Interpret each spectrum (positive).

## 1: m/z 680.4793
Masse 664.4567 Int. 25
Masse 663.4547 Int. 100 C42H64O4P+ (loss of NH3)
Masse 662.6121 Int. 2
Masse 608.3934 Int. 7
Masse 607.3898 Int. 28 C38H56O4P+ (loss of C4H11N)
Masse 552.3281 Int. 2
Masse 551.3282 Int. 9 C34H48O4P+
Masse 495.2667 Int. 2
-> Tentatively Tris(2,4-di-tert-butylphenyl)phosphate, CC(C)(C)c1ccc(OP(=O)(Oc2ccc(C(C)(C)C)cc2C(C)(C)C)Oc2ccc(C(C)(C)C)cc2C(C)(C)C)c(C(C)(C)C)c1 (C42H63O4P, [M+NH4]+). A better scan would help confirm this. (p = 0.65). Eluted at 19.5 min.
Chance of each structure for C42H63O4P [M+NH4]+: 0.65 Tris(2,4-di-tert-butylphenyl)phosphate, CC(C)(C)c1ccc(OP(=O)(Oc2ccc(C(C)(C)C)cc2C(C)(C)C)Oc2ccc(C(C)(C)C)cc2C(C)(C)C)c(C(C)(C)C)c1 | 0.35 other

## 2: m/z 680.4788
Masse 664.4561 Int. 26
Masse 663.4548 Int. 100 C42H64O4P+ (loss of NH3)
Masse 662.6044 Int. 4
Masse 608.3920 Int. 12
Masse 607.3896 Int. 42 C38H56O4P+ (loss of C4H11N)
Masse 552.3265 Int. 6
Masse 551.3269 Int. 24 C34H48O4P+
Masse 496.2704 Int. 3
Masse 495.2653 Int. 15 C30H40O4P+
Masse 439.2033 Int. 3
Masse 280.2613 Int. 2
-> Tentatively Tris(2,4-di-tert-butylphenyl)phosphate, CC(C)(C)c1ccc(OP(=O)(Oc2ccc(C(C)(C)C)cc2C(C)(C)C)Oc2ccc(C(C)(C)C)cc2C(C)(C)C)c(C(C)(C)C)c1 (C42H63O4P, [M+NH4]+). A better scan would help confirm this. (p = 0.68). Eluted at 19.5 min.
Chance of each structure for C42H63O4P [M+NH4]+: 0.68 Tris(2,4-di-tert-butylphenyl)phosphate, CC(C)(C)c1ccc(OP(=O)(Oc2ccc(C(C)(C)C)cc2C(C)(C)C)Oc2ccc(C(C)(C)C)cc2C(C)(C)C)c(C(C)(C)C)c1 | 0.32 other

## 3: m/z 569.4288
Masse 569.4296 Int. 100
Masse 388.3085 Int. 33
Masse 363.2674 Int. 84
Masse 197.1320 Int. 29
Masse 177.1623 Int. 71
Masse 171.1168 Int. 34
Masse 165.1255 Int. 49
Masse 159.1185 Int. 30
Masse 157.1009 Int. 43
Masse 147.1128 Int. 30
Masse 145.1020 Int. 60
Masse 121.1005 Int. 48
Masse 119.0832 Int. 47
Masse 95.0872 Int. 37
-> Tentative composition C40H57O2+. A better scan would help confirm this. Eluted at 19.5 min.

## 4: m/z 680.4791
Masse 664.4556 Int. 21
Masse 663.4550 Int. 100 C42H64O4P+ (loss of NH3)
Masse 662.6090 Int. 3
Masse 608.3939 Int. 6
Masse 607.3898 Int. 21 C38H56O4P+ (loss of C4H11N)
Masse 551.3290 Int. 6 C34H48O4P+
Masse 495.2629 Int. 2
-> Tentatively Tris(2,4-di-tert-butylphenyl)phosphate, CC(C)(C)c1ccc(OP(=O)(Oc2ccc(C(C)(C)C)cc2C(C)(C)C)Oc2ccc(C(C)(C)C)cc2C(C)(C)C)c(C(C)(C)C)c1 (C42H63O4P, [M+NH4]+). A better scan would help confirm this. (p = 0.68). Eluted at 19.5 min.
Chance of each structure for C42H63O4P [M+NH4]+: 0.68 Tris(2,4-di-tert-butylphenyl)phosphate, CC(C)(C)c1ccc(OP(=O)(Oc2ccc(C(C)(C)C)cc2C(C)(C)C)Oc2ccc(C(C)(C)C)cc2C(C)(C)C)c(C(C)(C)C)c1 | 0.32 other

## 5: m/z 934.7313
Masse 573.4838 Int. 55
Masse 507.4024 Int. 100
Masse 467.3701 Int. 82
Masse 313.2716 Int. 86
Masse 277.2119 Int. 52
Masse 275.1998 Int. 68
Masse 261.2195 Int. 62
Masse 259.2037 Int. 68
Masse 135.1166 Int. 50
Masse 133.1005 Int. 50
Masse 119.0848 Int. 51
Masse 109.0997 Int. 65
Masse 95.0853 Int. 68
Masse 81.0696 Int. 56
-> Small ions: 119.0848 C9H11+, 95.0853 C7H11+, 81.0696 C6H9+. Eluted at 19.5 min.

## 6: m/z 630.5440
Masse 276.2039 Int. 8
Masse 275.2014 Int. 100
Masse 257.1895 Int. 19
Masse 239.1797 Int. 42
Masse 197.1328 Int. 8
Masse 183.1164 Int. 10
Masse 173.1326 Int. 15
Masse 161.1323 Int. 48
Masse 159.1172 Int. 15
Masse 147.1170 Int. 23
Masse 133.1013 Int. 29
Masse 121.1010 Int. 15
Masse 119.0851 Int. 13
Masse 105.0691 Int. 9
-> Small ions: 173.1326 C13H17+, 119.0851 C9H11+, 105.0691 C8H9+. Formula candidates: C40H72NO4+ (96% of fragment height). Eluted at 19.6 min.

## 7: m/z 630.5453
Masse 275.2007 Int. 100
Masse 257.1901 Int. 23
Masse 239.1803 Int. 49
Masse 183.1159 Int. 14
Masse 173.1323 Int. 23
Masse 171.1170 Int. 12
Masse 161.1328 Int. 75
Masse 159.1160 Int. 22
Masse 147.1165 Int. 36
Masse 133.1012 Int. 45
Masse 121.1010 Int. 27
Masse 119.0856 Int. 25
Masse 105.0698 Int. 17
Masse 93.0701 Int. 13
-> Small ions: 173.1323 C13H17+, 171.1170 C13H15+, 119.0856 C9H11+, 105.0698 C8H9+, 93.0701 C7H9+. Eluted at 19.6 min.

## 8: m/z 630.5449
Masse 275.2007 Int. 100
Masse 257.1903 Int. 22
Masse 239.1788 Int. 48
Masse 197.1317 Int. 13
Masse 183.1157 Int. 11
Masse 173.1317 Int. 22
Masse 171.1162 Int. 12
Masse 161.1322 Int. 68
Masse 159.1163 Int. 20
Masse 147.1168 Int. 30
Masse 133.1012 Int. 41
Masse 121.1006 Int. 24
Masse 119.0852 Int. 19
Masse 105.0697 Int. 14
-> Small ions: 173.1317 C13H17+, 171.1162 C13H15+, 119.0852 C9H11+, 105.0697 C8H9+. Formula candidates: C40H72NO4+ (97% of fragment height). Eluted at 19.7 min.

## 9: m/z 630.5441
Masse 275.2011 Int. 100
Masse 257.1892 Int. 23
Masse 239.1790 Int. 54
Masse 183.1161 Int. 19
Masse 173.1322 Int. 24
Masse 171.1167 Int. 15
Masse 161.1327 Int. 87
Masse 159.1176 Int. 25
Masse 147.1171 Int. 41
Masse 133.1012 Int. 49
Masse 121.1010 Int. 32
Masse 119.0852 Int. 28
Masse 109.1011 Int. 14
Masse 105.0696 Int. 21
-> Small ions: 173.1322 C13H17+, 171.1167 C13H15+, 119.0852 C9H11+, 109.1011 C8H13+, 105.0696 C8H9+. Eluted at 19.7 min.

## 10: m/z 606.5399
Masse 280.2362 Int. 9
Masse 279.2324 Int. 100 C18H31O2+
Masse 261.2210 Int. 7 C18H29O+
Masse 243.2133 Int. 7
Masse 209.1522 Int. 11 C13H21O2+
Masse 195.1381 Int. 15 C12H19O2+
Masse 173.1332 Int. 8
Masse 151.1479 Int. 10 C11H19+
Masse 137.1328 Int. 7 C10H17+
Masse 135.1157 Int. 7
Masse 123.1180 Int. 10
Masse 109.1019 Int. 13
Masse 95.0858 Int. 22 C7H11+
Masse 81.0711 Int. 9
-> [M+NH4]+ of C38H68O4; a weak lead is CCC=CCC=CCC=CCCCCCCCC(=O)OC(CCCCCC)CCCCCCCCCCCCC(=O)O or something close to it. Likely class: Fatty Acyls. (p = 0.51). Eluted at 19.7 min.

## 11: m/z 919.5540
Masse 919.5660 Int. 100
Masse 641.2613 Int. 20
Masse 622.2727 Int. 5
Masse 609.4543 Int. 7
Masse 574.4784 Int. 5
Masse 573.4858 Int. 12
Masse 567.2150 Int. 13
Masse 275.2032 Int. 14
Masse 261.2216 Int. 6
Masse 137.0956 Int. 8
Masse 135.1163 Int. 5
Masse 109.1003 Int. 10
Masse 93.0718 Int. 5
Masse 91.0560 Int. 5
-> Small ions: 109.1003 C8H13+. Eluted at 19.7 min.

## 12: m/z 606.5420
Masse 280.2344 Int. 10
Masse 279.2311 Int. 100 C18H31O2+
Masse 261.2204 Int. 8 C18H29O+
Masse 243.2099 Int. 6 C18H27+
Masse 209.1529 Int. 12 C13H21O2+
Masse 195.1382 Int. 12 C12H19O2+
Masse 177.1272 Int. 6 C12H17O+
Masse 173.1320 Int. 6 C13H17+
Masse 151.1477 Int. 9 C11H19+
Masse 137.1323 Int. 11 C10H17+
Masse 123.1167 Int. 6 C9H15+
Masse 109.1007 Int. 10 C8H13+
Masse 95.0855 Int. 16 C7H11+
Masse 81.0701 Int. 10 C6H9+
-> [M+NH4]+ of C38H68O4; a weak lead is CCC=CCC=CCC=CCCCCCCCC(=O)OC(CCCCCC)CCCCCCCCCCCCC(=O)O or something close to it. Likely class: Fatty Acyls. (p = 0.51). Eluted at 19.8 min.

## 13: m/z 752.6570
Masse 752.6599 Int. 96 precursor
Masse 735.6316 Int. 20 C42H87O9+ (loss of NH3)
Masse 369.3709 Int. 100 C24H49O2+
Masse 311.3305 Int. 90 C21H43O+
Masse 253.2880 Int. 77 C18H37+
Masse 183.2091 Int. 18 C13H27+
Masse 175.1322 Int. 28 C9H19O3+
Masse 169.1947 Int. 19 C12H25+
Masse 155.1796 Int. 20 C11H23+
Masse 141.1635 Int. 16 C10H21+
Masse 117.0899 Int. 48 C6H13O2+
Masse 113.1323 Int. 20 C8H17+
Masse 99.1168 Int. 18 C7H15+
Masse 85.1009 Int. 35 C6H13+
-> Likely formula C42H86O9 ([M+NH4]+, ion C42H90NO9+). Likely class: Organooxygen compounds. (p = 0.85). Eluted at 19.8 min.

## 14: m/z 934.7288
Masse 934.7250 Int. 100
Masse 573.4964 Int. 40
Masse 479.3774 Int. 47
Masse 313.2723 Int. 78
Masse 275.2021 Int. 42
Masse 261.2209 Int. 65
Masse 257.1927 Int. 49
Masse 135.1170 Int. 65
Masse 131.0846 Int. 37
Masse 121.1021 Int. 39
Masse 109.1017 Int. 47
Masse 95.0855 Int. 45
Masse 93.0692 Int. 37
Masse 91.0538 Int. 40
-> Small ions: 131.0846 C10H11+, 109.1017 C8H13+, 95.0855 C7H11+, 93.0692 C7H9+, 91.0538 C7H7+. Commonly read as 91.0538 (benzyl or tropylium), though other structures fit. Eluted at 19.8 min.

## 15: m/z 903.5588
Masse 903.5643 Int. 100 precursor
Masse 886.5594 Int. 2 C55H74N4O6+•
Masse 885.5486 Int. 1 C55H73N4O6+ (loss of H2O)
Masse 607.2859 Int. 3
Masse 606.2830 Int. 12 C38H40NO6+
Masse 605.2814 Int. 1
Masse 593.2708 Int. 1 C35H37N4O5+
Masse 575.2639 Int. 3 C35H35N4O4+
Masse 548.2736 Int. 1 C31H38N3O6+
Masse 521.2463 Int. 1
Masse 520.2455 Int. 6
Masse 519.2372 Int. 2
Masse 492.2513 Int. 1 C33H34NO3+
Masse 460.2288 Int. 1 C25H34NO7+
-> Tentative composition C55H75N4O7+. This spectrum alone may not be enough to confirm it. (p = 0.54). Eluted at 20.0 min.

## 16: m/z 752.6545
Masse 752.6545 Int. 95 precursor
Masse 735.6357 Int. 23 C42H87O9+ (loss of NH3)
Masse 409.3801 Int. 18 C30H49+
Masse 370.3738 Int. 30
Masse 369.3696 Int. 74 C24H49O2+
Masse 311.3262 Int. 100
Masse 253.2872 Int. 70 C18H37+
Masse 197.2244 Int. 19
Masse 175.1333 Int. 27 C9H19O3+
Masse 155.1794 Int. 18 C11H23+
Masse 127.1465 Int. 22
Masse 117.0917 Int. 59
Masse 101.0960 Int. 26 C6H13O+
Masse 85.1008 Int. 18 C6H13+
-> Likely formula C42H86O9 ([M+NH4]+, ion C42H90NO9+). Likely class: Organooxygen compounds. (p = 0.83). Eluted at 20.0 min.

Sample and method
Source given for the study: eudicotyledons
Instrument: Maxis II q-TOF
Study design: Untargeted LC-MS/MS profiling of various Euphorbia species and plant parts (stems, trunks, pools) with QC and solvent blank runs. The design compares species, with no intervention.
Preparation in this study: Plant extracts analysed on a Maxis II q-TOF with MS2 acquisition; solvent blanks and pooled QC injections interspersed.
Dataset: Various plant parts
Tags: Euphorbia, LC-MS
